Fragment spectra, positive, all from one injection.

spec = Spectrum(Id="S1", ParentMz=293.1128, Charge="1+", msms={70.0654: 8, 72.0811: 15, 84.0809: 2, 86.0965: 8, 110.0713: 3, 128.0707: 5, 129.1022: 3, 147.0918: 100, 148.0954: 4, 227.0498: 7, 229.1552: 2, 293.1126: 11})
Ion formula probably C14H17N2O5+. Observed at 94 s.
Peaks: 293.1126 C14H17N2O5+ precursor | 147.0918 C9H11N2+ (C5H6O5 lost) | 128.0707 C6H10NO2+ (C8H7NO3 lost) | 86.0965 C5H12N+ | 72.0811 C4H10N+ | 70.0654 C4H8N+

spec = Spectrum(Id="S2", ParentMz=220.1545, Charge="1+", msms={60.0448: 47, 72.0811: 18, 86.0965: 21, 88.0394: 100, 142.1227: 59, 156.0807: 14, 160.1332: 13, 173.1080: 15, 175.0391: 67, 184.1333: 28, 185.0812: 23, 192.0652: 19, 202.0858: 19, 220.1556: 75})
C10H22NO4+; most likely C10H21NO4 as [M+H]+. No structure assigned. Likely class: Carboxylic acids and derivatives. Observed at 95 s.
Peaks: 220.1556 C10H22NO4+ precursor | 184.1333 C10H18NO2+ (2 H2O lost) | 160.1332 C8H18NO2+ (C2H4O2 lost) | 142.1227 C8H16NO+ (C2H6O3 lost) | 88.0394 C3H6NO2+ (C7H16O2 lost) | 86.0965 C5H12N+ (C5H10O4 lost) | 72.0811 C4H10N+ (C6H12O4 lost) | 60.0448 C2H6NO+ (C8H16O3 lost)
Candidates for C10H21NO4 [M+H]+, with the chance of each: Miglustat, CCCCN1CC(O)C(O)C(O)C1CO: 26% | 2-(hydroxymethyl)-5-(1-hydroxypentyl)pyrrolidine-3,4-diol, CCCCC(O)C1NC(CO)C(O)C1O: 4% | not listed: 70%

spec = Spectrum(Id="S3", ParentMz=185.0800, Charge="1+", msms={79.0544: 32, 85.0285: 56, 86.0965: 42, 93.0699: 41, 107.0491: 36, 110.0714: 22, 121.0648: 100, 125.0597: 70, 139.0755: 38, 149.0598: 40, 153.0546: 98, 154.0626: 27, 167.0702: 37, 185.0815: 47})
Neutral losses: CH4O to 153.0546, 2 H2O to 149.0598, C2H4O2 to 125.0597, CH2O2 + H2O to 121.0648. Fragments with one fitting formula: 93.0699 C7H9+, 85.0285 C4H5O2+, 79.0544 C6H7+. Observed at 96 s.

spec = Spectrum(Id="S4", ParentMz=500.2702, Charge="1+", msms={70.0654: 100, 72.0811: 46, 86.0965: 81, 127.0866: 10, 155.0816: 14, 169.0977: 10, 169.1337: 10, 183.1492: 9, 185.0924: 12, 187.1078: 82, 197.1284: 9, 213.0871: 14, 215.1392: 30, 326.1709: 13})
Ion formula probably C22H38N5O8+. Observed at 100 s.
Peaks: 326.1709 C15H24N3O5+ (C7H14N2O3 lost) | 215.1392 C10H19N2O3+ | 213.0871 C9H13N2O4+ | 197.1284 C10H17N2O2+ | 187.1078 C8H15N2O3+ | 185.0924 C8H13N2O3+ | 183.1492 C10H19N2O+ | 169.1337 C9H17N2O+ | 169.0977 C8H13N2O2+ | 155.0816 C7H11N2O2+ | 127.0866 C6H11N2O+ | 86.0965 C5H12N+ | 72.0811 C4H10N+ | 70.0654 C4H8N+

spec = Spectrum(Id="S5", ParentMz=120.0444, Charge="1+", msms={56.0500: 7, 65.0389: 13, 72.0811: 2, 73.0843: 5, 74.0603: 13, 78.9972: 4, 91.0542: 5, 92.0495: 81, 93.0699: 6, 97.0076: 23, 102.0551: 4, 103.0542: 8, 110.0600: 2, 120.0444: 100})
Likely 2-Aminobenzoic acid, Nc1ccccc1C(=O)O (C7H7NO2, [M+H-H2O]+). Observed at 104 s.
Peaks: 120.0444 C7H6NO+ precursor | 92.0495 C6H6N+ (CO lost) | 65.0389 C5H5+ (C2HNO lost)
Candidates for C7H7NO2 [M+H-H2O]+, with the chance of each: 2-Aminobenzoic acid, Nc1ccccc1C(=O)O: 78% | not listed: 22%

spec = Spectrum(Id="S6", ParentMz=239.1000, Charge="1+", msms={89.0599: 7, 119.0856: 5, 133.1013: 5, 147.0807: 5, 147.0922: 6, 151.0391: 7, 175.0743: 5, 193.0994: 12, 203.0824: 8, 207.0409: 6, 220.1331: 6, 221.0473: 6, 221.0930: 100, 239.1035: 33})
Fragments with one fitting formula: 89.0599 C4H9O2+. Observed at 104 s.

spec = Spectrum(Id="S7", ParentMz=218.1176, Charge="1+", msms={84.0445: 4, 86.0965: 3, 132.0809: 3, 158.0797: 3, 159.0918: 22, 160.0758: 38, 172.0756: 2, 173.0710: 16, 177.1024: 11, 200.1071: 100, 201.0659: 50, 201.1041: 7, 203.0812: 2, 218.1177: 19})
Ion formula probably C13H16NO2+. Observed at 107 s.
Peaks: 218.1177 C13H16NO2+ precursor | 200.1071 C13H14NO+ (H2O lost) | 160.0758 C10H10NO+ (C3H6O lost)

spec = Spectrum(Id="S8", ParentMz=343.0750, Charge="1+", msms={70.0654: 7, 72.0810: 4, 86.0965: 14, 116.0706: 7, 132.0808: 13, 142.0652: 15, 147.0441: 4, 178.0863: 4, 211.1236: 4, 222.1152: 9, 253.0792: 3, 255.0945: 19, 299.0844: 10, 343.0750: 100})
C17H15N2O4S+; most likely C17H14N2O4S as [M+H]+. No structure assigned. Observed at 113 s.
Peaks: 343.0750 C17H15N2O4S+ precursor | 299.0844 C16H15N2O2S+ (CO2 lost) | 255.0945 C15H15N2S+ (C2O4 lost) | 253.0792 C15H13N2S+ (C2H2O4 lost) | 222.1152 C15H14N2+• | 211.1236 C14H15N2+ (C3O4S lost) | 147.0441 C9H7O2+ (C8H8N2O2S lost) | 142.0652 C10H8N+ | 132.0808 C9H10N+ | 70.0654 C4H8N+
Candidates for C17H14N2O4S [M+H]+, with the chance of each: O=C1c2ccccc2S(=O)(=O)N1CC1CC(c2ccccc2)=NO1: 39% | Cc1cc(S(=O)(=O)O)c(N=Nc2cccc3ccccc23)cc1O (in silico): 3% | not listed: 58%

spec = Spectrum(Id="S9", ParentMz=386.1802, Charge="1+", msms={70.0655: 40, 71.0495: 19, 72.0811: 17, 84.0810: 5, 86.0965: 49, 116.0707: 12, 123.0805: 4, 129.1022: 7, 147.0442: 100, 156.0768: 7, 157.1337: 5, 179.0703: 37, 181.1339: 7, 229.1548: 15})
Fragments with one fitting formula: 156.0768 C6H10N3O2+, 116.0707 C5H10NO2+, 86.0965 C5H12N+, 84.0810 C5H10N+, 72.0811 C4H10N+, 71.0495 C4H7O+, 70.0655 C4H8N+. Often a marker: 86.0965 (leucine or isoleucine immonium), 70.0655 (proline immonium); isomers are possible. Observed at 116 s.

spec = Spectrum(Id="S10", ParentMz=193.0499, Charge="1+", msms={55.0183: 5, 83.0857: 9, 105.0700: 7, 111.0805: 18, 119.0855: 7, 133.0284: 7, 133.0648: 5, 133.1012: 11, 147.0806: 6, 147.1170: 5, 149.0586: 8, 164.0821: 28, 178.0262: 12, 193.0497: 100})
Ion formula probably C10H9O4+. Observed at 117 s.

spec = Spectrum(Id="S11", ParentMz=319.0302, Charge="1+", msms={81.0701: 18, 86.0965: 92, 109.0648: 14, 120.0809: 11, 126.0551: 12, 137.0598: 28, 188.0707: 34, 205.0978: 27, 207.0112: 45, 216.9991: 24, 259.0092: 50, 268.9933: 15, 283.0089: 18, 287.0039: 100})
Formula candidates: C15H12ClN2O2S+ 0.51. The first would be C15H11ClN2O2S as [M+H]+. If C15H12ClN2O2S+: fragments: 287.0039 C14H8ClN2OS+, 283.0089 C15H8ClN2S+, 259.0092 C13H8ClN2S+, 188.0707 C11H10NO2+, 137.0598 C8H9O2+, 126.0551 C6H8NO2+, 109.0648 C7H9O+. Neutral losses: CH4O to 287.0039, 2 H2O to 283.0089, C2H4O2 to 259.0092. Observed at 122 s.

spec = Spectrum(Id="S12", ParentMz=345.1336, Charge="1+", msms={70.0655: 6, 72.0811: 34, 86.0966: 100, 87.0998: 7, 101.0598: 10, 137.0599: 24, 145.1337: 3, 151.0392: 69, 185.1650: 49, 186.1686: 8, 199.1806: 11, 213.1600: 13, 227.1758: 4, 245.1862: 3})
Fragments with one fitting formula: 101.0598 C5H9O2+, 86.0966 C5H12N+, 72.0811 C4H10N+, 70.0655 C4H8N+. Often a marker: 86.0966 (leucine or isoleucine immonium); isomers are possible. Observed at 123 s.

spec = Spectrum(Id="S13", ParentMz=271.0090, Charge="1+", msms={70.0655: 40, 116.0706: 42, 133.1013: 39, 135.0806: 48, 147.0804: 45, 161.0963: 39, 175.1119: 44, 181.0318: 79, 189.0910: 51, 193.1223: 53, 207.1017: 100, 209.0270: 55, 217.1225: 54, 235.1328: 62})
Fragments with one fitting formula: 70.0655 C4H8N+. Often a marker: 70.0655 (proline immonium); isomers are possible. Observed at 124 s.

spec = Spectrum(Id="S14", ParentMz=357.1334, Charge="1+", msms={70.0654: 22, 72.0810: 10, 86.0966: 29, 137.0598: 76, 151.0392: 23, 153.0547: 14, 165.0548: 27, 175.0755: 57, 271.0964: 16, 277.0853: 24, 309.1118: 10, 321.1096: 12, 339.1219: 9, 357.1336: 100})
Fragments with one fitting formula: 86.0966 C5H12N+, 72.0810 C4H10N+, 70.0654 C4H8N+. Often a marker: 86.0966 (leucine or isoleucine immonium), 70.0654 (proline immonium); isomers are possible. Observed at 127 s.

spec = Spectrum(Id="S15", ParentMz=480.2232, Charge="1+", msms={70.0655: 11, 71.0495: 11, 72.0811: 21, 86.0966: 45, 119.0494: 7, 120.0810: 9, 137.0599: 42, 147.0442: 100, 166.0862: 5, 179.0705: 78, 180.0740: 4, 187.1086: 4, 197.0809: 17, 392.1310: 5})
Ion formula probably C24H34NO9+. Observed at 129 s.
Peaks: 197.0809 C10H13O4+ | 179.0705 C10H11O3+ | 166.0862 C9H12NO2+ | 147.0442 C9H7O2+ | 137.0599 C8H9O2+ | 119.0494 C8H7O+ | 71.0495 C4H7O+

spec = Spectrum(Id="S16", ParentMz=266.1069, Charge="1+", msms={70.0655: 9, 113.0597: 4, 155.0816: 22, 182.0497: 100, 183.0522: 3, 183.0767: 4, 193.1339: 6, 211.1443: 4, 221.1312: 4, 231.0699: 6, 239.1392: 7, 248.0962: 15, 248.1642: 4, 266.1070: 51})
Ion formula probably C11H16N5OS+. The call may need more than this one scan. Observed at 130 s.
Peaks: 266.1070 C11H16N5OS+ precursor | 248.0962 C11H14N5S+ (H2O lost) | 231.0699 C11H11N4S+ (H2O + NH3 lost) | 182.0497 C6H8N5S+ (C5H8O lost) | 70.0655 C4H8N+ (C7H8N4OS lost)
Candidates for C11H15N5OS [M+H]+, with the chance of each: CSc1nc(NCC=C(C)CO)c2[nH]cnc2n1: 44% | not listed: 56%

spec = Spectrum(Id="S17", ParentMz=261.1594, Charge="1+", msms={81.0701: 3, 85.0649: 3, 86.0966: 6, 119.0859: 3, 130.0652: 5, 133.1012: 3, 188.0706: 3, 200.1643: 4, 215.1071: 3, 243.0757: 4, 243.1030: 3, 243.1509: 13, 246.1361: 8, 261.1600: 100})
Ion formula probably C15H21N2O2+. Observed at 132 s.
Peaks: 261.1600 C15H21N2O2+ precursor | 246.1361 C14H18N2O2+• | 215.1071 C14H15O2+ (CH6N2 lost) | 188.0706 C11H10NO2+ (C4H11N lost) | 130.0652 C9H8N+ (C6H13NO2 lost) | 119.0859 C9H11+ (C6H10N2O2 lost) | 86.0966 C5H12N+ (C10H9NO2 lost) | 85.0649 C5H9O+ (C10H12N2O lost) | 81.0701 C6H9+ (C9H12N2O2 lost)

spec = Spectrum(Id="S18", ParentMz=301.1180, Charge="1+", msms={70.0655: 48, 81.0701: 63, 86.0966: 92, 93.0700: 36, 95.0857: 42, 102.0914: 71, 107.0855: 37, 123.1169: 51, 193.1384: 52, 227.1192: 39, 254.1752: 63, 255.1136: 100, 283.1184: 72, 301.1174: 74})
Ion formula probably C16H17N2O4+. Observed at 134 s.
Peaks: 301.1174 C16H17N2O4+ precursor | 255.1136 C15H15N2O2+ (CH2O2 lost) | 227.1192 C14H15N2O+ (C2H2O3 lost) | 107.0855 C8H11+ (C8H6N2O4 lost) | 95.0857 C7H11+ | 93.0700 C7H9+ | 81.0701 C6H9+ | 70.0655 C4H8N+

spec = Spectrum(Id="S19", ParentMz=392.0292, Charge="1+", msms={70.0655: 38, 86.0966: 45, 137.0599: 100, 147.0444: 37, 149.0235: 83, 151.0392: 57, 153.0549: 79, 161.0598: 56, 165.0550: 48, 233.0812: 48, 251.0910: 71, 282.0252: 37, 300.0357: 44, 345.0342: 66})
Fragments with one fitting formula: 153.0549 C8H9O3+, 86.0966 C5H12N+, 70.0655 C4H8N+. Often a marker: 86.0966 (leucine or isoleucine immonium), 70.0655 (proline immonium); isomers are possible. Observed at 137 s.

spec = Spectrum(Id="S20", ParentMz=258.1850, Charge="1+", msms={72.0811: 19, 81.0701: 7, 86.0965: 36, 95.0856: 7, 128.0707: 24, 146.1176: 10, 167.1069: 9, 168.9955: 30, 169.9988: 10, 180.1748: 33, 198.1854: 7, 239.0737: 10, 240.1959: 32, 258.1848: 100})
Ion formula probably C17H24NO+. Observed at 138 s.

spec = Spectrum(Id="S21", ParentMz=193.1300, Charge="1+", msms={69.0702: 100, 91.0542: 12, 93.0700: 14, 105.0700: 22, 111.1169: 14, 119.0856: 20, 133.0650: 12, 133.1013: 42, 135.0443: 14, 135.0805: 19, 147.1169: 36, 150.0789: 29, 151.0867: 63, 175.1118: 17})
Fragments with one fitting formula: 111.1169 C8H15+, 69.0702 C5H9+. Observed at 139 s.

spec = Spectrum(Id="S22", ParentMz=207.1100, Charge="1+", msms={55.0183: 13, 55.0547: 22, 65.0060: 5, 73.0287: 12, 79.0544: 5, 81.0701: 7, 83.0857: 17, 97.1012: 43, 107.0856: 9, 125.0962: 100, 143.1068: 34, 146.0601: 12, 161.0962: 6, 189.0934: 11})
Fragments with one fitting formula: 125.0962 C8H13O+, 107.0856 C8H11+, 97.1012 C7H13+, 83.0857 C6H11+, 81.0701 C6H9+, 73.0287 C3H5O2+, 55.0547 C4H7+, 55.0183 C3H3O+. Observed at 141 s.

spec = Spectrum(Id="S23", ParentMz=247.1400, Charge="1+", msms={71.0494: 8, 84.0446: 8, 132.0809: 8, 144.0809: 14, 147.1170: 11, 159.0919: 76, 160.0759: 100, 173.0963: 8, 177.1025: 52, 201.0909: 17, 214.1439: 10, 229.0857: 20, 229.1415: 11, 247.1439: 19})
Fragments with one fitting formula: 84.0446 C4H6NO+. Observed at 143 s.

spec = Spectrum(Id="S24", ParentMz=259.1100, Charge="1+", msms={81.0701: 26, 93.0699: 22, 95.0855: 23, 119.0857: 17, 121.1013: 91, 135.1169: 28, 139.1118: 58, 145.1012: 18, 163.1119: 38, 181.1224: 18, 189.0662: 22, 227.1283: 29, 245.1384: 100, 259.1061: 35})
Fragments with one fitting formula: 119.0857 C9H11+, 95.0855 C7H11+, 93.0699 C7H9+, 81.0701 C6H9+. Observed at 150 s.

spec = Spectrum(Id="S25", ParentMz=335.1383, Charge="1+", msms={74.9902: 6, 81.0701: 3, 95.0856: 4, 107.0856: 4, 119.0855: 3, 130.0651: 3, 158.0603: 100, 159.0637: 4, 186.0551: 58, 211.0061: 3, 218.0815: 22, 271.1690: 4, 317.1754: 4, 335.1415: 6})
C20H19N2O3+; most likely C20H18N2O3 as [M+H]+. No structure assigned. Observed at 150 s.
Peaks: 335.1415 C20H19N2O3+ precursor | 218.0815 C12H12NO3+ (C8H7N lost) | 186.0551 C11H8NO2+ (C9H11NO lost) | 158.0603 C10H8NO+ (C10H11NO2 lost) | 95.0856 C7H11+

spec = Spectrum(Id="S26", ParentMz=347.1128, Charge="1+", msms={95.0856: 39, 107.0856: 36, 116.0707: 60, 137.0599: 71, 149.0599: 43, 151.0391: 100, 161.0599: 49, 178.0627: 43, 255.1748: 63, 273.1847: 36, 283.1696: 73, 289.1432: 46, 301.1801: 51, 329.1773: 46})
Fragments with one fitting formula: 116.0707 C5H10NO2+, 107.0856 C8H11+, 95.0856 C7H11+. Observed at 151 s.

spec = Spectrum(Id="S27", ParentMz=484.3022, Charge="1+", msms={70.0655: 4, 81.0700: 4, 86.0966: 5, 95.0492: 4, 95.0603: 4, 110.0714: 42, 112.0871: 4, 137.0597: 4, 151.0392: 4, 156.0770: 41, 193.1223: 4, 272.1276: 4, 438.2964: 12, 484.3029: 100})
C24H42N3O7+; most likely C24H41N3O7 as [M+H]+. No structure assigned. Likely class: Carboxylic acids and derivatives. A better scan would help confirm this. Observed at 154 s.
Peaks: 484.3029 C24H42N3O7+ precursor | 438.2964 C23H40N3O5+ (CH2O2 lost) | 193.1223 C12H17O2+ | 156.0770 C6H10N3O2+ | 151.0392 C8H7O3+ | 137.0597 C8H9O2+ | 112.0871 C5H10N3+ | 110.0714 C5H8N3+ | 95.0603 C5H7N2+ | 95.0492 C6H7O+ | 86.0966 C5H12N+ | 81.0700 C6H9+ | 70.0655 C4H8N+

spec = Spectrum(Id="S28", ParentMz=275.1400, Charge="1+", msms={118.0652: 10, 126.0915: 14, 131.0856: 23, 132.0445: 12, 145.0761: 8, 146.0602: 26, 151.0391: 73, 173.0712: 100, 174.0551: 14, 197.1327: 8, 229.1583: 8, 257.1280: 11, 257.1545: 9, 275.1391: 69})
Formula candidates: C15H19N2O3+ 0.60. The first would be C15H18N2O3 as [M+H]+. If C15H19N2O3+: peaks explained: 257.1280 C15H17N2O2+, 174.0551 C10H8NO2+, 173.0712 C10H9N2O+, 151.0391 C8H7O3+, 146.0602 C9H8NO+, 145.0761 C9H9N2+, 132.0445 C8H6NO+, 131.0856 C10H11+, 126.0915 C7H12NO+, 118.0652 C8H8N+. Observed at 156 s.

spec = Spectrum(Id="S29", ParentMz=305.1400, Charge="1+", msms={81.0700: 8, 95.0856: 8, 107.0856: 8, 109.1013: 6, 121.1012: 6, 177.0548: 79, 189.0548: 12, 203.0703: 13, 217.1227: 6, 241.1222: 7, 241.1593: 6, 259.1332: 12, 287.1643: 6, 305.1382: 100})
C17H21O5+; most likely C17H20O5 as [M+H]+. No structure assigned. Observed at 160 s.
Peaks: 305.1382 C17H21O5+ precursor | 259.1332 C16H19O3+ (CH2O2 lost) | 241.1222 C16H17O2+ (CH2O2 + H2O lost) | 217.1227 C14H17O2+ (C3H4O3 lost) | 203.0703 C12H11O3+ (C5H10O2 lost) | 189.0548 C11H9O3+ (C6H12O2 lost) | 177.0548 C10H9O3+ (C7H12O2 lost) | 109.1013 C8H13+ (C9H8O5 lost) | 107.0856 C8H11+ (C9H10O5 lost) | 95.0856 C7H11+ | 81.0700 C6H9+
Candidates for C17H20O5 [M+H]+, with the chance of each: CC1(C(=O)O)CCCC2(C)c3ccc(O)c(O)c3C(=O)CC12 (in silico): 7% | CC1(C(=O)O)CCCC2(C)c3cc(O)c(O)cc3C(=O)CC12 (in silico): 5% | not listed: 88%

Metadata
Source given for the study: environmental samples
Instrument: Q Exactive
Preparation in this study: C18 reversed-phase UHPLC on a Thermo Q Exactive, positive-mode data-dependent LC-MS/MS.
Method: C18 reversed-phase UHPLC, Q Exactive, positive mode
Study: EMP 500 Metabolomics
Keywords: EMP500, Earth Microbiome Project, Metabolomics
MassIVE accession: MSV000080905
